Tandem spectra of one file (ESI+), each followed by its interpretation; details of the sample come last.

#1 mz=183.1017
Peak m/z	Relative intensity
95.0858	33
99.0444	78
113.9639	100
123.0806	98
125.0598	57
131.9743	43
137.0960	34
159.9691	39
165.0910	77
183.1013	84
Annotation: Ion C10H15O3+, likely [M+H]+ of C10H14O3; structure open. RT 187 s.
Annotated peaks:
95.0858: C7H11+ (loss of C3H4O3)
99.0444: C5H7O2+ (loss of C5H8O)
123.0806: C8H11O+ (loss of C2H4O2)
125.0598: C7H9O2+ (loss of C3H6O)
137.0960: C9H13O+ (loss of CH2O2)
165.0910: C10H13O2+ (loss of H2O)
183.1013: C10H15O3+ precursor

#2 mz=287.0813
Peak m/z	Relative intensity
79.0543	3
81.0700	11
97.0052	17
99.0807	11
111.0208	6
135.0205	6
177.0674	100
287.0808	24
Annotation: [M+H]+ of C9H20O6P2, probably CCC1(COP(C)(=O)OC)COP(C)(=O)OC1. RT 188 s.
Structure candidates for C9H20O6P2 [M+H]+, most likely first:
CCC1(COP(C)(=O)OC)COP(C)(=O)OC1 (78%)
not listed (22%)
Annotated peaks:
81.0700: C6H9+
97.0052: CH6O3P+ (loss of C8H15O3P)
99.0807: C6H11O+ (loss of C3H10O5P2)
111.0208: C2H8O3P+ (loss of C7H13O3P)
135.0205: C4H8O3P+ (loss of C5H13O3P)
177.0674: C7H14O3P+ from *CC1(CC)COP(C)(=O)OC1
287.0808: C9H21O6P2+ precursor

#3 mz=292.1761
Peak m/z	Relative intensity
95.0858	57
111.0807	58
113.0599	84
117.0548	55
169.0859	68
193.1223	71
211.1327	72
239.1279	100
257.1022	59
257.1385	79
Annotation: Ion C13H26NO6+, likely [M+NH4]+ of C13H22O6; structure open. RT 192 s.
Annotated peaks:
95.0858: C7H11+ (loss of C6H15NO6)
111.0807: C7H11O+ (loss of C6H15NO5)
113.0599: C6H9O2+ (loss of C7H17NO4)
117.0548: C5H9O3+ (loss of C8H17NO3)
193.1223: C12H17O2+ (loss of CH9NO4)
211.1327: C12H19O3+ (loss of CH7NO3)
239.1279: C13H19O4+ (loss of 2 H2O + NH3)
257.1385: C13H21O5+ (loss of H2O + NH3)

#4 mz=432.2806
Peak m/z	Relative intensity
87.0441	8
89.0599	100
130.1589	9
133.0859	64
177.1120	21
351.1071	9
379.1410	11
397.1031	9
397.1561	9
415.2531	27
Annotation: [M+NH4]+ of C18H38O10, probably Nonaethylene glycol, OCCOCCOCCOCCOCCOCCOCCOCCOCCO. RT 202 s.
Structure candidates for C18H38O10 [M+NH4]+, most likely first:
Nonaethylene glycol, OCCOCCOCCOCCOCCOCCOCCOCCOCCO (83%)
not listed (17%)
Annotated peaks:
87.0441: C4H7O2+
89.0599: C4H9O2+ from *CCOCCO
133.0859: C6H13O3+ from *CCOCCOCCO
177.1120: C8H17O4+ from *CCOCCOCCOCCO
415.2531: C18H39O10+ (loss of NH3)

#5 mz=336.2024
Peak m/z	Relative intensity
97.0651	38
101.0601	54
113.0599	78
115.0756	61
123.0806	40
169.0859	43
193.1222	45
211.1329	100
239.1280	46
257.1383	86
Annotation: Ion formula probably C15H30NO7+. RT 204 s.
Annotated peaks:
97.0651: C6H9O+
101.0601: C5H9O2+
113.0599: C6H9O2+
115.0756: C6H11O2+
123.0806: C8H11O+
169.0859: C9H13O3+ (loss of C6H17NO4)
193.1222: C12H17O2+ (loss of C3H13NO5)
211.1329: C12H19O3+ (loss of C3H11NO4)
239.1280: C13H19O4+ (loss of C2H11NO3)
257.1383: C13H21O5+ (loss of C2H9NO2)

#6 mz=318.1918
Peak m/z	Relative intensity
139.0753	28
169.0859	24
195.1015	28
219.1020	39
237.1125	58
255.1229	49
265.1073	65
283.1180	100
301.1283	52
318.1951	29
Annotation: Ion formula probably C15H28NO6+. RT 210 s.
Annotated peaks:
139.0753: C8H11O2+ (loss of C7H17NO4)
169.0859: C9H13O3+ (loss of C6H15NO3)
219.1020: C13H15O3+ (loss of C2H13NO3)
237.1125: C13H17O4+ (loss of C2H11NO2)
255.1229: C13H19O5+ (loss of C2H9NO)
318.1951: C15H28NO6+ precursor

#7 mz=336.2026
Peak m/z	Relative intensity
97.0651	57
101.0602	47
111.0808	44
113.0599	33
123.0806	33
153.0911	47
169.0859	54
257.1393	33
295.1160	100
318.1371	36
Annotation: Ion C15H30NO7+, likely [M+NH4]+ of C15H26O7; structure open. This scan alone may not settle the call. RT 217 s.
Annotated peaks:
97.0651: C6H9O+
101.0602: C5H9O2+
111.0808: C7H11O+
113.0599: C6H9O2+
123.0806: C8H11O+
153.0911: C9H13O2+ (loss of C6H17NO5)
169.0859: C9H13O3+ (loss of C6H17NO4)
257.1393: C13H21O5+ (loss of C2H9NO2)

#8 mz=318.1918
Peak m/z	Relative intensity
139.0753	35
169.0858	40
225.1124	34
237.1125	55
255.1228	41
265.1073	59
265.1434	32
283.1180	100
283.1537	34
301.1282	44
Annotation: Ion formula probably C15H28NO6+. RT 219 s.
Annotated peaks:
139.0753: C8H11O2+ (loss of C7H17NO4)
169.0858: C9H13O3+ (loss of C6H15NO3)
225.1124: C12H17O4+ (loss of C3H11NO2)
237.1125: C13H17O4+ (loss of C2H11NO2)
255.1228: C13H19O5+ (loss of C2H9NO)
265.1434: C15H21O4+ (loss of 2 H2O + NH3)
283.1537: C15H23O5+ (loss of H2O + NH3)

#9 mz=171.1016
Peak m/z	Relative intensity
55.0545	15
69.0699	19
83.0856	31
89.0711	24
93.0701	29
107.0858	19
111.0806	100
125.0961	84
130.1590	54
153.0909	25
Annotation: Ion C9H15O3+, likely [M+H]+ of C9H14O3; structure open. RT 240 s.
Annotated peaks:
55.0545: C4H7+ (loss of C5H8O3)
69.0699: C5H9+ (loss of C4H6O3)
83.0856: C6H11+ (loss of C3H4O3)
93.0701: C7H9+ (loss of C2H6O3)
107.0858: C8H11+ (loss of CH2O2 + H2O)
111.0806: C7H11O+ (loss of C2H4O2)
125.0961: C8H13O+ (loss of CH2O2)
153.0909: C9H13O2+ (loss of H2O)

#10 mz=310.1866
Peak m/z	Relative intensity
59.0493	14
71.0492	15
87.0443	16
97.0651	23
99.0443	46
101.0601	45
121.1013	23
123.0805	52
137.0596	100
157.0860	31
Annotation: Ion C13H28NO7+, likely [M+NH4]+ of C13H24O7; structure open. RT 244 s.
Annotated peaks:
59.0493: C3H7O+
71.0492: C4H7O+
87.0443: C4H7O2+
97.0651: C6H9O+
99.0443: C5H7O2+
101.0601: C5H9O2+
121.1013: C9H13+ (loss of C4H15NO7)
123.0805: C8H11O+ (loss of C5H17NO6)
137.0596: C8H9O2+ (loss of C5H19NO5)
157.0860: C8H13O3+ (loss of C5H15NO4)

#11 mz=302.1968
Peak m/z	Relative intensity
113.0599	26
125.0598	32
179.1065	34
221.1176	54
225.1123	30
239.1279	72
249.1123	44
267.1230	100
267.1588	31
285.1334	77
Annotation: Ion C15H28NO5+, likely [M+NH4]+ of C15H24O5; structure open. RT 250 s.
Annotated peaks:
113.0599: C6H9O2+ (loss of C9H19NO3)
125.0598: C7H9O2+ (loss of C8H19NO3)
221.1176: C13H17O3+ (loss of C2H11NO2)
225.1123: C12H17O4+ (loss of C3H11NO)
239.1279: C13H19O4+ (loss of C2H9NO)
267.1588: C15H23O4+ (loss of H2O + NH3)

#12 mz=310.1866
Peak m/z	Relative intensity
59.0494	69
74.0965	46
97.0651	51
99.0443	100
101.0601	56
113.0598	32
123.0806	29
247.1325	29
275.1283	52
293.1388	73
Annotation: Ion formula probably C13H28NO7+. RT 251 s.
Annotated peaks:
59.0494: C3H7O+
97.0651: C6H9O+
99.0443: C5H7O2+
101.0601: C5H9O2+
113.0598: C6H9O2+ (loss of C7H19NO5)
123.0806: C8H11O+ (loss of C5H17NO6)

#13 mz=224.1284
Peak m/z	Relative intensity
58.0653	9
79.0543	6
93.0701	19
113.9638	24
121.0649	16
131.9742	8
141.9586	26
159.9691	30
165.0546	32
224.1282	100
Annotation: Ion formula C12H18NO3+; adduct and structure open. This scan alone may not settle the call. RT 251 s.

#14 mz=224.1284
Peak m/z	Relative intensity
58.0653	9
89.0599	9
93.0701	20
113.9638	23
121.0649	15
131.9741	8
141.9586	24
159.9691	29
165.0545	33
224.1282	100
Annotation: Ion formula C12H18NO3+; adduct and structure open. RT 258 s.

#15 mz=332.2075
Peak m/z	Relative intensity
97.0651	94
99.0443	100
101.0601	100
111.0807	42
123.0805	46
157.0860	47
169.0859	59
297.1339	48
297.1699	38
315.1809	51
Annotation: Ion formula C16H30NO6+; adduct and structure open. This scan alone may not settle the call. RT 269 s.
Annotated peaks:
97.0651: C6H9O+
99.0443: C5H7O2+
101.0601: C5H9O2+
111.0807: C7H11O+
123.0805: C8H11O+
157.0860: C8H13O3+ (loss of C8H17NO3)
169.0859: C9H13O3+ (loss of C7H17NO3)
297.1699: C16H25O5+ (loss of H2O + NH3)
315.1809: C16H27O6+ (loss of NH3)

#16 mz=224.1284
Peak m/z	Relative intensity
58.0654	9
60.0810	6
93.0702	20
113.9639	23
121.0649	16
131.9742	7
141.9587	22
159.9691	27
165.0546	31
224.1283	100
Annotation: Ion formula C12H18NO3+; adduct and structure open. RT 271 s.

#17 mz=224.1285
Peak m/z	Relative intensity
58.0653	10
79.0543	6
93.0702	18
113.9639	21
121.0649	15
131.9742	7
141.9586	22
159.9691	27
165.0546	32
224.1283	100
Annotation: Ion formula C12H18NO3+; adduct and structure open. This scan alone may not settle the call. RT 277 s.
Annotated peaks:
58.0653: C3H8N+ (loss of C9H10O3)
79.0543: C6H7+ (loss of C6H11NO3)
93.0702: C7H9+ (loss of C5H9NO3)
121.0649: C8H9O+ (loss of C4H9NO2)
165.0546: C9H9O3+ (loss of C3H9N)
224.1283: C12H18NO3+ precursor

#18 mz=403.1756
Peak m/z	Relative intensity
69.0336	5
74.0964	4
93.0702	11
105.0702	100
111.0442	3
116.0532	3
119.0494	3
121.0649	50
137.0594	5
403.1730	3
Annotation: Ion C22H27O7+, likely [M+H]+ of C22H26O7; structure open. RT 284 s.
Structure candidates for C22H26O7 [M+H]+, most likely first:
Cc1ccc(C2OC3COC(c4ccc(CO)cc4)OC3C(C(O)CO)O2)cc1 (in silico) (15%)
not listed (85%)
Annotated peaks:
69.0336: C4H5O+
93.0702: C7H9+
105.0702: C8H9+
121.0649: C8H9O+
137.0594: C8H9O2+
403.1730: C22H27O7+ precursor

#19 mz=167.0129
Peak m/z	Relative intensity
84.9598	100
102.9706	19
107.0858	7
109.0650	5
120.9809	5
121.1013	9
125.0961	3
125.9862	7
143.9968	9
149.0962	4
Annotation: Reads as inorganic or metal-containing ion. RT 293 s.

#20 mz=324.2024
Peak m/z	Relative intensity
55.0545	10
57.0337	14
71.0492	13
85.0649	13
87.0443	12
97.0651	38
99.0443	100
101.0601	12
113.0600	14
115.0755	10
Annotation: Tentatively C(COCCOCC1CO1)OCCOCCOCC1CO1 or a related isomer (C14H26O7, [M+NH4]+). RT 302 s.
Structure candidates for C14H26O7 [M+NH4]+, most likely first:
C(COCCOCC1CO1)OCCOCCOCC1CO1 (10%)
COCOC(C1COC(C)(C)O1)C1OC(C)(C)OC1CO (3%)
not listed (87%)
Annotated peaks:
55.0545: C4H7+
57.0337: C3H5O+
71.0492: C4H7O+
85.0649: C5H9O+
87.0443: C4H7O2+
97.0651: C6H9O+
99.0443: C5H7O2+
101.0601: C5H9O2+
113.0600: C6H9O2+
115.0755: C6H11O2+

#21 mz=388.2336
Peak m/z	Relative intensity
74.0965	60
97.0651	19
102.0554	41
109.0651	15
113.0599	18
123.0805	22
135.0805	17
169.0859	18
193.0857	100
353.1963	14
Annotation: Ion formula probably C19H34NO7+. RT 304 s.
Annotated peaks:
74.0965: C4H12N+
97.0651: C6H9O+
102.0554: C4H8NO2+
109.0651: C7H9O+
113.0599: C6H9O2+
123.0805: C8H11O+
135.0805: C9H11O+
169.0859: C9H13O3+
193.0857: C11H13O3+ (loss of C8H21NO4)
353.1963: C19H29O6+ (loss of H2O + NH3)

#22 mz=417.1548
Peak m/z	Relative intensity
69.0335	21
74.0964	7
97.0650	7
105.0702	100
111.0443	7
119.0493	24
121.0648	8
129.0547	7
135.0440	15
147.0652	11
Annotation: Ion C22H25O8+, likely [M+H]+ of C22H24O8; structure open. RT 304 s.
Annotated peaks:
69.0335: C4H5O+
97.0650: C6H9O+
105.0702: C8H9+
111.0443: C6H7O2+
119.0493: C8H7O+
121.0648: C8H9O+
129.0547: C6H9O3+
135.0440: C8H7O2+
147.0652: C6H11O4+

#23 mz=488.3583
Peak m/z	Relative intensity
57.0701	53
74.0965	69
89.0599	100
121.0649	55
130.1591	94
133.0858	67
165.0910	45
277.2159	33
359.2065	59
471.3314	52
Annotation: Ion formula probably C26H50NO7+. RT 306 s.
Annotated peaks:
57.0701: C4H9+
121.0649: C8H9O+
165.0910: C10H13O2+
359.2065: C18H31O7+ (loss of C8H19N)
471.3314: C26H47O7+ (loss of NH3)

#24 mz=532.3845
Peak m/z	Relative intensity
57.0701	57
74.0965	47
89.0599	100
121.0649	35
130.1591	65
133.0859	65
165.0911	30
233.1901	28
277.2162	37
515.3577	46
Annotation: Ion formula probably C28H54NO8+. RT 312 s.
Annotated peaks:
57.0701: C4H9+
121.0649: C8H9O+
165.0911: C10H13O2+
233.1901: C16H25O+
277.2162: C18H29O2+
515.3577: C28H51O8+ (loss of NH3)

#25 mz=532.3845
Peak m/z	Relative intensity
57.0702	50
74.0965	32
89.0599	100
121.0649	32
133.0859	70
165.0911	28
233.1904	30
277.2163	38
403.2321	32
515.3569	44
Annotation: Ion formula probably C28H54NO8+. RT 318 s.
Annotated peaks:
57.0702: C4H9+
121.0649: C8H9O+
165.0911: C10H13O2+
233.1904: C16H25O+
277.2163: C18H29O2+
403.2321: C20H35O8+ (loss of C8H19N)
515.3569: C28H51O8+ (loss of NH3)

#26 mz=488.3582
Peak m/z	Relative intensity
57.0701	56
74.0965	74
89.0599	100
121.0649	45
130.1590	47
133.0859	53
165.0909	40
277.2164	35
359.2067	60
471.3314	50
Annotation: Ion formula probably C26H50NO7+. RT 321 s.
Annotated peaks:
57.0701: C4H9+
121.0649: C8H9O+
165.0909: C10H13O2+
359.2067: C18H31O7+ (loss of C8H19N)
471.3314: C26H47O7+ (loss of NH3)

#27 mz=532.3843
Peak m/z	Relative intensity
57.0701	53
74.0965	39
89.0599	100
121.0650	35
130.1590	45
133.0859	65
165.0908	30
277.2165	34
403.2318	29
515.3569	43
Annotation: Ion formula probably C28H54NO8+. RT 324 s.
Annotated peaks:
57.0701: C4H9+
121.0650: C8H9O+
165.0908: C10H13O2+
277.2165: C18H29O2+
403.2318: C20H35O8+ (loss of C8H19N)
515.3569: C28H51O8+ (loss of NH3)

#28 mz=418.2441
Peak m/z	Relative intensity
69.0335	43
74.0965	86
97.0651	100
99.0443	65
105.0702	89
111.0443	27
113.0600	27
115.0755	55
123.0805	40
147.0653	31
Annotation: Ion formula probably C20H36NO8+. RT 328 s.
Annotated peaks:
69.0335: C4H5O+
97.0651: C6H9O+
99.0443: C5H7O2+
105.0702: C8H9+
111.0443: C6H7O2+
113.0600: C6H9O2+
115.0755: C6H11O2+
123.0805: C8H11O+
147.0653: C6H11O4+

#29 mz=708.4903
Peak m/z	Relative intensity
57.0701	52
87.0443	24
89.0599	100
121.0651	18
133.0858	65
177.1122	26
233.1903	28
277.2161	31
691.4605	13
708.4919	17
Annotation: Tentatively Octoxynol-11, CC(C)(C)CC(C)(C)c1ccc(OCCOCCOCCOCCOCCOCCOCCOCCOCCOCCOCCO)cc1 (C36H66O12, [M+NH4]+). RT 329 s.
Structure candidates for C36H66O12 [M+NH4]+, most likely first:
Octoxynol-11, CC(C)(C)CC(C)(C)c1ccc(OCCOCCOCCOCCOCCOCCOCCOCCOCCOCCOCCO)cc1 (65%)
CCCCCCCCc1ccc(OCCOCCOCCOCCOCCOCCOCCOCCOCCOCCOCCO)cc1 (3%)
not listed (32%)
Annotated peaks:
57.0701: C4H9+
87.0443: C4H7O2+
89.0599: C4H9O2+
121.0651: C8H9O+
133.0858: C6H13O3+
177.1122: C8H17O4+
233.1903: C16H25O+
277.2161: C18H29O2+
691.4605: C36H67O12+ (loss of NH3)
708.4919: C36H70NO12+ precursor

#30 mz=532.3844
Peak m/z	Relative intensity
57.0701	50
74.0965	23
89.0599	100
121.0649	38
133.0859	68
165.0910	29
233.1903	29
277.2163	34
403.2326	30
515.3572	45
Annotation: Ion formula probably C28H54NO8+. RT 330 s.
Annotated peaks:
57.0701: C4H9+
121.0649: C8H9O+
165.0910: C10H13O2+
233.1903: C16H25O+
277.2163: C18H29O2+
403.2326: C20H35O8+ (loss of C8H19N)
515.3572: C28H51O8+ (loss of NH3)

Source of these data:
Species named by the depositors: Cyanobacteria
Acquired on: Q Exactive
Study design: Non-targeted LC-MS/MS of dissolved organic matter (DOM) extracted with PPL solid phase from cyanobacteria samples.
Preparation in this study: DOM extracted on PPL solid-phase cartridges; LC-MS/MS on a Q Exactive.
Extract: PPL solid phase extraction
Material: dissolved organic matter PPL extract
Title: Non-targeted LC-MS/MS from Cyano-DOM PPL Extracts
